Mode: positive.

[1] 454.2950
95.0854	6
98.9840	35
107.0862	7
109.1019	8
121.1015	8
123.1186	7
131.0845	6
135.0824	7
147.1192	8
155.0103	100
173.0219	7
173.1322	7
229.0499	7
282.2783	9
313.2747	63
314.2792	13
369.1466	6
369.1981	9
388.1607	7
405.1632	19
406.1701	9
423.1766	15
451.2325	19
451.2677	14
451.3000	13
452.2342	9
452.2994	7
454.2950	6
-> Best ion formula, uncertain: C21H45NO7P+. Retention time: 6.4 min.
Fragment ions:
  95.0854 C7H11+
  98.9840 H4O4P+
  107.0862 C8H11+
  109.1019 C8H13+
  121.1015 C9H13+
  131.0845 C10H11+
  155.0103 C3H8O5P+
  173.1322 C13H17+
  282.2783 C18H36NO+
  313.2747 C19H37O3+
  454.2950 C21H45NO7P+ precursor

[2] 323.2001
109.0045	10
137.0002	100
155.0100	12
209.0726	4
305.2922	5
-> Tentatively butyl 3-dibutoxyphosphorylpropanoate, CCCCOC(=O)CCP(=O)(OCCCC)OCCCC (C15H31O5P, [M+H]+). A better scan would help confirm this. Retention time: 6.4 min.
Candidates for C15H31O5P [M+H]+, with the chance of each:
  butyl 3-dibutoxyphosphorylpropanoate, CCCCOC(=O)CCP(=O)(OCCCC)OCCCC (0.68)
  something else (0.32)
Fragment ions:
  109.0045 C2H6O3P+
  137.0002 C3H6O4P+
  155.0100 C3H8O5P+

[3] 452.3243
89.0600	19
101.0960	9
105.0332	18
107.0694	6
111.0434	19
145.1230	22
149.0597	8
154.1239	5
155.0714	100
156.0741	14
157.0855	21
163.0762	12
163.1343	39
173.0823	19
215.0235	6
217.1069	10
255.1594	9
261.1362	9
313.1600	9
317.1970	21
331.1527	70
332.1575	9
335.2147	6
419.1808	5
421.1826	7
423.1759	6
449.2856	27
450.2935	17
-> Tentatively Bis[2-(2-butoxyethoxy)ethyl] hexandioate, CCCCOCCOCCOC(=O)CCCCC(=O)OCCOCCOCCCC (C22H42O8, [M+NH4]+). Retention time: 6.7 min.
Candidates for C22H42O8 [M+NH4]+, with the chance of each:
  Bis[2-(2-butoxyethoxy)ethyl] hexandioate, CCCCOCCOCCOC(=O)CCCCC(=O)OCCOCCOCCCC (0.51)
  bis[2-[2-(2-methylpropoxy)ethoxy]ethyl] hexanedioate, CC(C)COCCOCCOC(=O)CCCCC(=O)OCCOCCOCC(C)C (0.07)
  bis[2-(2-butoxyethoxy)ethyl] 3-methylpentanedioate, CCCCOCCOCCOC(=O)CC(C)CC(=O)OCCOCCOCCCC (0.05)
  bis[2-(2-butoxyethoxy)ethyl] 2-propylpropanedioate, CCCCOCCOCCOC(=O)C(CCC)C(=O)OCCOCCOCCCC (0.03)
  something else (0.34)
Fragment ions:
  89.0600 C4H9O2+
  101.0960 C6H13O+
  105.0332 C7H5O+
  107.0694 C4H11O3+
  111.0434 C6H7O2+
  145.1230 C8H17O2+
  149.0597 C9H9O2+
  154.1239 C9H16NO+
  155.0714 C8H11O3+
  157.0855 C8H13O3+
  163.0762 C10H11O2+
  163.1343 C8H19O3+
  173.0823 C8H13O4+
  217.1069 C10H17O5+

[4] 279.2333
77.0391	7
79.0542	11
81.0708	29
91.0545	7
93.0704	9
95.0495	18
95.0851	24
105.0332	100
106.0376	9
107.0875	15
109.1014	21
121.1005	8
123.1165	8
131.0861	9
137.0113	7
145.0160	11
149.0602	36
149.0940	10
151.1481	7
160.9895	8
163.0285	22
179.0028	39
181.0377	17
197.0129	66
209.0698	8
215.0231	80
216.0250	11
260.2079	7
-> Best ion formula, uncertain: C18H31O2+. A better scan would help confirm this. Some main peaks are unassigned, so the spectrum may be mixed. Retention time: 6.4 min.

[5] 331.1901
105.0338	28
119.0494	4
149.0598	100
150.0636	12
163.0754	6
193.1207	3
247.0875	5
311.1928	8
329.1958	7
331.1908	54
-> Tentatively 2-(2-heptoxyethoxy)ethyl benzoate, CCCCCCCOCCOCCOC(=O)c1ccccc1 (C18H28O4, [M+Na]+). Retention time: 6.4 min.
Candidates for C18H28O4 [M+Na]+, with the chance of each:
  2-(2-heptoxyethoxy)ethyl benzoate, CCCCCCCOCCOCCOC(=O)c1ccccc1 (0.56)
  something else (0.44)
Fragment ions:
  105.0338 C7H5O+
  119.0494 C8H7O+
  149.0598 C9H9O2+
  163.0754 C10H11O2+
  331.1908 C18H28NaO4+ precursor

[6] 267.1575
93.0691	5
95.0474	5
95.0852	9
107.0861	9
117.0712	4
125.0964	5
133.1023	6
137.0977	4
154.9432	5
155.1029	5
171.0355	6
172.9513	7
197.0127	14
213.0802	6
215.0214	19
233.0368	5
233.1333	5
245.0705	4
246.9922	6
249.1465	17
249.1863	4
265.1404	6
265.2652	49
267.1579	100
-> Best ion formula, uncertain: C15H23O4+. A better scan would help confirm this. Retention time: 6.3 min.

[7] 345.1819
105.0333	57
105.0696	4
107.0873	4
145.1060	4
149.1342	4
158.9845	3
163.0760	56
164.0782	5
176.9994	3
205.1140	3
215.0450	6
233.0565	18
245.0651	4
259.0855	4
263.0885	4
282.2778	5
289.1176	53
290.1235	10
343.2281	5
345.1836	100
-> Best ion formula, uncertain: C15H31NaO5P+. Likely class: Organic phosphonic acids and derivatives. A better scan would help confirm this. Retention time: 6.4 min.
Candidates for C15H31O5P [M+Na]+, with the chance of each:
  butyl 3-dibutoxyphosphorylpropanoate, CCCCOC(=O)CCP(=O)(OCCCC)OCCCC (0.29)
  butyl 2-dibutoxyphosphorylpropanoate, CCCCOC(=O)C(C)P(=O)(OCCCC)OCCCC (0.04)
  something else (0.67)
Fragment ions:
  105.0333 C7H5O+
  105.0696 C8H9+
  163.0760 C10H11O2+
  215.0450 C7H13NaO4P+
  233.0565 C7H15NaO5P+
  289.1176 C11H23NaO5P+ (C4H8 lost)
  345.1836 C15H31NaO5P+ precursor

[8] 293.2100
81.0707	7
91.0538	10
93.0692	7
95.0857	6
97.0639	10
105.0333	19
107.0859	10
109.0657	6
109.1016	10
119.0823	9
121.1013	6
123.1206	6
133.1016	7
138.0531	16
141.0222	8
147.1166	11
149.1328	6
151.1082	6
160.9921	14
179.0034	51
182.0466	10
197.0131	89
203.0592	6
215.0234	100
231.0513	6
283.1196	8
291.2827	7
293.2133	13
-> Best ion formula, uncertain: C18H29O3+. A better scan would help confirm this. Some main peaks are unassigned, so the spectrum may be mixed. Retention time: 6.5 min.

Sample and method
Organism or sample type: Homo sapiens
Instrument: impact
Preparation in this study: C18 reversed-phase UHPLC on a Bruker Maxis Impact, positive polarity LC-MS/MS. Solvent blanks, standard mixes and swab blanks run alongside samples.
Run details: material: Stool; method: C18 RP-UHPLC, positive mode, Bruker Maxis Impact
Study: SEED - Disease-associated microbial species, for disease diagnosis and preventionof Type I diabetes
